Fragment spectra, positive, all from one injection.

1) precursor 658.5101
(87.044 7) = C4H7O2+
(89.060 100) = C4H9O2+
(107.085 3)
(131.070 3)
(133.086 72) = C6H13O3+
(177.112 19) = C8H17O4+
(221.137 4)
(283.174 3)
(459.280 17) = C20H43O11+ (loss of C13H29N)
(658.515 2) = precursor
Best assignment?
C33H72NO11+; most likely C33H68O11 as [M+NH4]+. No structure assigned. Likely class: Organooxygen compounds. Confidence 0.77. Retention 11.1 min.
Chance of each structure for C33H68O11 [M+NH4]+: 0.23 C13-Alcohol-10-ethoxylate, CCCCCCCCCCCCCOCCOCCOCCOCCOCCOCCOCCOCCOCCOCCO; 0.20 CCCCCCCCCCCC(C)OCCOCCOCCOCCOCCOCCOCCOCCOCCOCCO; 0.05 CC(C)CCCCCCCCCCOCCOCCOCCOCCOCCOCCOCCOCCOCCOCCO; 0.52 something else

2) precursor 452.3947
(81.070 18) = C6H9+
(85.065 24) = C5H9O+
(85.101 16) = C6H13+
(89.060 100)
(93.070 15) = C7H9+
(95.086 23) = C7H11+
(107.086 24) = C8H11+
(109.065 12) = C7H9O+
(109.101 21) = C8H13+
(111.117 17) = C8H15+
(131.085 12) = C10H11+
(133.086 65)
(133.101 11) = C10H13+
(149.023 85)
(149.096 19) = C10H13O+
(153.091 16) = C9H13O2+
(154.123 27) = C9H16NO+
(167.107 15) = C10H15O2+
(172.133 12) = C9H18NO2+
(239.149 48) = C10H23O6+
(407.338 52) = C22H47O6+ (loss of C2H7N)
(434.379 13)
Identity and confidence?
Tentative composition C24H54NO6+. Confidence 0.74. Retention 11.0 min.

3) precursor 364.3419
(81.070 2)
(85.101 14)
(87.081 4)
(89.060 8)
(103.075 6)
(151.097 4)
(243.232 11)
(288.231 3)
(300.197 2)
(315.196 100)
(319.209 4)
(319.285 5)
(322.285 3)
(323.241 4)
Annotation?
Tentative composition C20H46NO4+. A better scan would help confirm this. Much of the strong signal is not assigned to this ion. Retention 11.0 min.

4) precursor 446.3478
(79.054 9) = C6H7+
(81.070 18) = C6H9+
(85.065 76) = C5H9O+
(93.070 26) = C7H9+
(95.086 18) = C7H11+
(107.086 26) = C8H11+
(109.065 9) = C7H9O+
(109.101 18) = C8H13+
(111.117 44) = C8H15+
(113.060 7) = C6H9O2+
(121.101 11) = C9H13+
(125.096 7) = C8H13O+
(129.128 17) = C8H17O+
(135.081 21) = C9H11O+
(149.096 8) = C10H13O+
(153.091 60) = C9H13O2+
(189.164 7) = C14H21+
(198.149 10) = C11H20NO2+
(199.133 100) = C11H19O3+
(199.169 18) = C12H23O2+
(207.174 9) = C14H23O+
(275.185 12) = C14H27O5+ (loss of C10H21NO)
Which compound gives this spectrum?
C24H48NO6+; most likely C24H44O6 as [M+NH4]+. No structure assigned. Confidence 0.75. Retention 11.1 min.

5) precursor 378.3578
(81.070 18) = C6H9+
(83.086 10) = C6H11+
(85.065 10) = C5H9O+
(85.101 33) = C6H13+
(87.044 13) = C4H7O2+
(89.060 100)
(90.064 12)
(93.070 12) = C7H9+
(95.086 13) = C7H11+
(97.102 10) = C7H13+
(107.086 11) = C8H11+
(109.101 9) = C8H13+
(129.018 36)
(133.086 33)
(149.024 14)
(151.097 58) = C6H15O4+
(153.092 11)
(175.097 10)
(185.081 21)
(195.123 18)
(333.225 59)
(333.301 22) = C19H41O4+ (loss of C2H7N)
Best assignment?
Tentatively 2-[2-(2-pentadecoxyethoxy)ethoxy]ethanol, CCCCCCCCCCCCCCCOCCOCCOCCO or a related isomer (C21H44O4, [M+NH4]+). Confidence 0.51. Retention 11.0 min.
Chance of each structure for C21H44O4 [M+NH4]+: 0.22 2-[2-(2-pentadecoxyethoxy)ethoxy]ethanol, CCCCCCCCCCCCCCCOCCOCCOCCO; 0.78 something else

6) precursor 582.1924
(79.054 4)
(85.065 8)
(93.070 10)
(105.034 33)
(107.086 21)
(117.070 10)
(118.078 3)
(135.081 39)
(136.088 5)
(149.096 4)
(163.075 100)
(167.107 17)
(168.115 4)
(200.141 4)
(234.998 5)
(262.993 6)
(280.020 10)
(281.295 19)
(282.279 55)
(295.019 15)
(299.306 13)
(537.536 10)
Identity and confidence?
By mass alone: 167.107 C10H15O2+, 135.081 C9H11O+, 117.070 C9H9+, 107.086 C8H11+, 93.070 C7H9+, 85.065 C5H9O+. Formula: undetermined. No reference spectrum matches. Retention 11.1 min.

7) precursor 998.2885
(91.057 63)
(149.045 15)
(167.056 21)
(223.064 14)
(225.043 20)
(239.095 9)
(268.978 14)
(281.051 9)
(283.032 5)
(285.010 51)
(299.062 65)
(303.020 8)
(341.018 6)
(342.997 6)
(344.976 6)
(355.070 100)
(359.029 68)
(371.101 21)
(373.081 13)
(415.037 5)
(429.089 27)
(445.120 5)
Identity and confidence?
Reads as siloxane background ion. Confidence 0.95. Retention 11.2 min.

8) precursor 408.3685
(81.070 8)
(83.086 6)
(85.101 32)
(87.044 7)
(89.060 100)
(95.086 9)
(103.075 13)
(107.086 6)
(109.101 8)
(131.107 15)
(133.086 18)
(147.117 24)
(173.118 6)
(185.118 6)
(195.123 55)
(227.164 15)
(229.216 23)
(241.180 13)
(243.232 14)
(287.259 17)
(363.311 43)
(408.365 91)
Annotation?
Neutral losses: C2H7N to 363.311. By mass alone: 173.118 C9H17O3+, 147.117 C11H15+, 133.086 C6H13O3+, 131.107 C7H15O2+, 109.101 C8H13+, 107.086 C8H11+, 103.075 C5H11O2+, 95.086 C7H11+, 89.060 C4H9O2+, 87.044 C4H7O2+, 85.101 C6H13+, 83.086 C6H11+, 81.070 C6H9+. Formula: undetermined. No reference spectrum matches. Retention 10.9 min.

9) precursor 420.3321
(81.070 11) = C6H9+
(83.049 24) = C5H7O+
(85.065 24) = C5H9O+
(95.049 15) = C6H7O+
(95.086 13) = C7H11+
(99.044 26) = C5H7O2+
(101.060 23) = C5H9O2+
(103.075 13) = C5H11O2+
(109.101 60) = C8H13+
(111.117 23) = C8H15+
(113.060 33) = C6H9O2+
(117.055 26) = C5H9O3+
(127.075 36) = C7H11O2+
(127.112 18) = C8H15O+
(145.086 12) = C7H13O3+
(183.138 17) = C11H19O2+
(199.133 100) = C11H19O3+
(239.164 73)
(256.191 13)
(257.175 29)
(271.191 21)
(327.253 11) = C19H35O4+ (loss of C3H11NO2)
What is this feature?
Tentatively Bis(2-butoxyethyl) decanedioate, CCCCOCCOC(=O)CCCCCCCCC(=O)OCCOCCCC or a related isomer (C22H42O6, [M+NH4]+). A better scan would help confirm this. Confidence 0.52. Retention 10.9 min.

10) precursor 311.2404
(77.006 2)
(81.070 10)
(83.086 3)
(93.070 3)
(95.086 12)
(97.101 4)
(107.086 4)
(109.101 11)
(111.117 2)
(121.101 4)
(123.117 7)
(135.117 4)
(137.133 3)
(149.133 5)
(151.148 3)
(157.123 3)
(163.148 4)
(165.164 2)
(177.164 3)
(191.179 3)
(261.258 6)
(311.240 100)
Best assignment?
By mass alone: 165.164 C12H21+, 163.148 C12H19+, 151.148 C11H19+, 149.133 C11H17+, 137.133 C10H17+, 135.117 C10H15+, 123.117 C9H15+, 121.101 C9H13+, 111.117 C8H15+, 109.101 C8H13+, 107.086 C8H11+, 97.101 C7H13+, 95.086 C7H11+, 93.070 C7H9+, 83.086 C6H11+, 81.070 C6H9+. Formula candidates: C19H35OS+ (96% of fragment height). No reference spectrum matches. Retention 11.1 min.

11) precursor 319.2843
(83.086 7) = C6H11+
(85.101 100) = C6H13+
(87.081 21) = C5H11O+
(89.060 4)
(97.101 3)
(99.117 5) = C7H15+
(103.075 28) = C5H11O2+
(141.164 5) = C10H21+ (loss of C8H18O4)
(151.097 2)
(175.058 3)
(185.190 3)
(189.074 3)
(203.089 3)
(217.105 3)
(231.121 3)
(243.232 5) = C15H31O2+ (loss of C3H8O2)
(245.136 2)
Identity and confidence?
Tentatively Triethylene Glycol Monododecyl Ether, CCCCCCCCCCCCOCCOCCOCCO or a related isomer (C18H38O4, [M+H]+). Likely class: Organooxygen compounds. Confidence 0.57. Retention 10.9 min.

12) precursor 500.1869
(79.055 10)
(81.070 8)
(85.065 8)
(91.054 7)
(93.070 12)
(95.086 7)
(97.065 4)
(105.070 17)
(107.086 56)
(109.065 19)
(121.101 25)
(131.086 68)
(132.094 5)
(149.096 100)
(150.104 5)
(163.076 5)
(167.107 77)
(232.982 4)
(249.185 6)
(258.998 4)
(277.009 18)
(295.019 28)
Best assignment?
By mass alone: 167.107 C10H15O2+, 149.096 C10H13O+, 131.086 C10H11+, 121.101 C9H13+, 109.065 C7H9O+, 107.086 C8H11+, 105.070 C8H9+, 95.086 C7H11+, 93.070 C7H9+, 91.054 C7H7+, 85.065 C5H9O+, 81.070 C6H9+, 79.055 C6H7+. Formula candidates: C21H30N3O11+ (93% of fragment height). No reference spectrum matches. Retention 11.1 min.

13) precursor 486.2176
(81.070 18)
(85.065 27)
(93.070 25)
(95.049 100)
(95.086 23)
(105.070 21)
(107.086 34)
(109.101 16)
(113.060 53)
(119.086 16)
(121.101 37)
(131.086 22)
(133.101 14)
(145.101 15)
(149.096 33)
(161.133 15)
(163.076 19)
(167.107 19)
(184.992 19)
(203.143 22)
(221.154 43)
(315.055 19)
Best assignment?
Formula candidates: C19H36NO13+ (92% of fragment height); C32H28N3O2+ (96% of fragment height). Top candidate: [M+NH4]+ of C19H32O13. If C19H36NO13+: fragment formulas: 221.154 C14H21O2+, 203.143 C14H19O+, 184.992 C3H5O9+, 167.107 C10H15O2+, 163.076 C10H11O2+, 161.133 C12H17+, 149.096 C10H13O+, 145.101 C11H13+, 133.101 C10H13+, 131.086 C10H11+, 121.101 C9H13+, 119.086 C9H11+, 113.060 C6H9O2+, 109.101 C8H13+, 107.086 C8H11+, 105.070 C8H9+, 95.086 C7H11+, 95.049 C6H7O+, 93.070 C7H9+, 85.065 C5H9O+, 81.070 C6H9+. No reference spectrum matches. Retention 10.9 min.

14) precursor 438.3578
(85.101 16) = C6H13+
(89.060 52)
(95.049 95) = C6H7O+
(109.101 5) = C8H13+
(113.060 92) = C6H9O2+
(119.086 5) = C9H11+
(121.101 23) = C9H13+
(127.112 5) = C8H15O+
(131.107 7) = C7H15O2+
(133.086 14)
(145.101 7) = C11H13+
(159.117 4) = C12H15+
(161.133 5) = C12H17+
(163.112 5) = C11H15O+
(185.133 10) = C14H17+
(203.143 21) = C14H19O+
(221.154 100) = C14H21O2+
(229.216 6) = C14H29O2+
(239.165 93) = C14H23O3+ (loss of C12H25NO)
(287.258 5) = C17H35O3+ (loss of C9H13NO)
(406.332 3)
(421.352 5)
Identity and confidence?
Tentative composition C26H48NO4+. Confidence 0.66. Retention 11.1 min.

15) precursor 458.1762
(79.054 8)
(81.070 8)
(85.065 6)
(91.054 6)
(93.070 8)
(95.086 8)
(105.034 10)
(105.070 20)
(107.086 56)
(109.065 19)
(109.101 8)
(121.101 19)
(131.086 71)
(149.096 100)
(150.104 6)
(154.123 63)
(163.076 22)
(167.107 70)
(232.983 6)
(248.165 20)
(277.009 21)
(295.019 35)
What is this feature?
By mass alone: 167.107 C10H15O2+, 154.123 C9H16NO+, 149.096 C10H13O+, 131.086 C10H11+, 121.101 C9H13+, 109.101 C8H13+, 109.065 C7H9O+, 107.086 C8H11+, 105.070 C8H9+, 95.086 C7H11+, 93.070 C7H9+, 91.054 C7H7+, 85.065 C5H9O+, 81.070 C6H9+, 79.054 C6H7+. Formula candidates: C28H25FNO4+ (89% of fragment height); C31H24NO3+ (89% of fragment height). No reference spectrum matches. Retention 11.1 min.

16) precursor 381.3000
(81.070 14) = C6H9+
(83.086 11) = C6H11+
(85.065 10) = C5H9O+
(89.060 33)
(90.063 9)
(93.070 9) = C7H9+
(95.049 100) = C6H7O+
(95.086 11) = C7H11+
(97.065 18) = C6H9O+
(109.101 17) = C8H13+
(113.060 71) = C6H9O2+
(119.086 12) = C9H11+
(121.101 29) = C9H13+
(145.101 12) = C11H13+
(159.117 9) = C12H15+
(161.132 9) = C12H17+
(185.133 12) = C14H17+ (loss of C9H24O4)
(195.123 12)
(203.144 16) = C14H19O+ (loss of C9H22O3)
(221.154 22) = C14H21O2+ (loss of C9H20O2)
(336.233 21)
(363.274 9)
What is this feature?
Tentative composition C23H41O4+. Confidence 0.88. Retention 11.1 min.

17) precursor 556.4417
(81.070 8) = C6H9+
(85.065 9) = C5H9O+
(85.101 12) = C6H13+
(89.060 100) = C4H9O2+
(93.070 9) = C7H9+
(95.086 6) = C7H11+
(99.044 10) = C5H7O2+
(105.070 7) = C8H9+
(107.086 11) = C8H11+
(109.101 7) = C8H13+
(117.091 7) = C6H13O2+
(121.101 9) = C9H13+
(123.081 7) = C8H11O+
(130.123 18)
(131.071 9) = C6H11O3+
(131.086 7) = C10H11+
(133.086 59) = C6H13O3+
(149.096 9) = C10H13O+
(177.113 21) = C8H17O4+
(230.175 10) = C12H24NO3+
(231.178 8)
(371.228 14) = C16H35O9+ (loss of C12H27N)
What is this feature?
C28H62NO9+; most likely C28H58O9 as [M+NH4]+. No structure assigned. Confidence 0.90. Retention 11.0 min.
Chance of each structure for C28H58O9 [M+NH4]+: 0.50 Octaethylene glycol monododecyl ether, CCCCCCCCCCCCOCCOCCOCCOCCOCCOCCOCCOCCO; 0.50 something else

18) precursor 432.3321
(81.070 12) = C6H9+
(85.065 14) = C5H9O+
(93.070 22) = C7H9+
(95.049 6) = C6H7O+
(95.086 22) = C7H11+
(103.039 6) = C4H7O3+
(105.070 5) = C8H9+
(107.086 12) = C8H11+
(109.101 12) = C8H13+
(113.060 7) = C6H9O2+
(113.096 6) = C7H13O+
(123.117 19) = C9H15+
(127.112 100) = C8H15O+
(133.101 23) = C10H13+
(141.055 7) = C7H9O3+
(151.112 14) = C10H15O+
(172.134 6) = C9H18NO2+
(179.107 6) = C11H15O2+
(197.117 8) = C11H17O3+
(199.133 12) = C11H19O3+
(215.164 25) = C12H23O3+
(253.180 42)
Annotation?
Tentative composition C23H46NO6+. Retention 11.0 min.

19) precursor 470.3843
(81.070 33) = C6H9+
(85.065 24) = C5H9O+
(91.054 23) = C7H7+
(93.055 38) = C3H9O3+
(93.070 25) = C7H9+
(95.049 89) = C6H7O+
(95.085 39) = C7H11+
(97.065 24) = C6H9O+
(105.033 38) = C7H5O+
(107.085 37) = C8H11+
(109.101 33) = C8H13+
(113.060 29) = C6H9O2+
(119.085 19) = C9H11+
(121.101 32) = C9H13+
(125.096 19) = C8H13O+
(135.117 19) = C10H15+
(159.117 22) = C12H15+
(163.075 100) = C10H11O2+
(168.138 20) = C10H18NO+
(185.133 20) = C14H17+
(203.144 35) = C14H19O+
(221.154 58) = C14H21O2+
Identity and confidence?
Tentative composition C27H52NO5+. A better scan would help confirm this. Confidence 0.89. Retention 11.2 min.

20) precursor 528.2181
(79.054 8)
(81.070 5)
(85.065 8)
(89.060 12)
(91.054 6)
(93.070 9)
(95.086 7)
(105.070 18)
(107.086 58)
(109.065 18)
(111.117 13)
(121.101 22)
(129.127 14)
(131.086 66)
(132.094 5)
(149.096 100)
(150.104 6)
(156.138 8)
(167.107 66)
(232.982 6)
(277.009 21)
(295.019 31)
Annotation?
By mass alone: 167.107 C10H15O2+, 156.138 C9H18NO+, 149.096 C10H13O+, 131.086 C10H11+, 129.127 C8H17O+, 121.101 C9H13+, 111.117 C8H15+, 109.065 C7H9O+, 107.086 C8H11+, 105.070 C8H9+, 95.086 C7H11+, 93.070 C7H9+, 91.054 C7H7+, 89.060 C4H9O2+, 85.065 C5H9O+, 81.070 C6H9+, 79.054 C6H7+. Formula candidates: C23H34N3O11+ (97% of fragment height). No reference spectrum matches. Retention 11.2 min.

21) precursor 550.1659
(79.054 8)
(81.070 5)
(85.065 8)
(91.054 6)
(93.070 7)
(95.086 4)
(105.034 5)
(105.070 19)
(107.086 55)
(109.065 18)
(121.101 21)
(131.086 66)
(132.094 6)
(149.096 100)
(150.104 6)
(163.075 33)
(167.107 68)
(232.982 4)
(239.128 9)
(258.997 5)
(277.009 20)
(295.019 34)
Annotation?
By mass alone: 167.107 C10H15O2+, 149.096 C10H13O+, 131.086 C10H11+, 121.101 C9H13+, 109.065 C7H9O+, 107.086 C8H11+, 105.070 C8H9+, 93.070 C7H9+, 91.054 C7H7+, 85.065 C5H9O+, 79.054 C6H7+. Formula candidates: C20H34NNaO13P+ (100% of fragment height). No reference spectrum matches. Retention 10.9 min.

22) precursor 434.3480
(81.070 8) = C6H9+
(83.086 3)
(91.054 2)
(93.070 5) = C7H9+
(95.086 12) = C7H11+
(103.076 3)
(107.086 3)
(109.101 18) = C8H13+
(111.117 2)
(119.086 5) = C9H11+
(121.101 4)
(133.101 2)
(137.096 6) = C9H13O+
(154.123 79) = C9H16NO+
(156.139 10) = C9H18NO+
(172.133 100) = C9H18NO2+
(185.117 9) = C10H17O3+
(199.133 32) = C11H19O3+
(213.148 8) = C12H21O3+
(398.342 11)
(399.326 4)
(416.353 17)
What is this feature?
Tentative composition C23H48NO6+. A better scan would help confirm this. Confidence 0.71. Retention 11.2 min.

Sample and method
Source given for the study: environmental samples
Instrument: Q Exactive
Study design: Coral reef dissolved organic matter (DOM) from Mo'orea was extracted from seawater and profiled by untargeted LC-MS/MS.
Setting: coral reef, Mo'orea
Material: seawater DOM (PPL extract)
Method: Q Exactive LC-MS/MS, PPL extract
Study: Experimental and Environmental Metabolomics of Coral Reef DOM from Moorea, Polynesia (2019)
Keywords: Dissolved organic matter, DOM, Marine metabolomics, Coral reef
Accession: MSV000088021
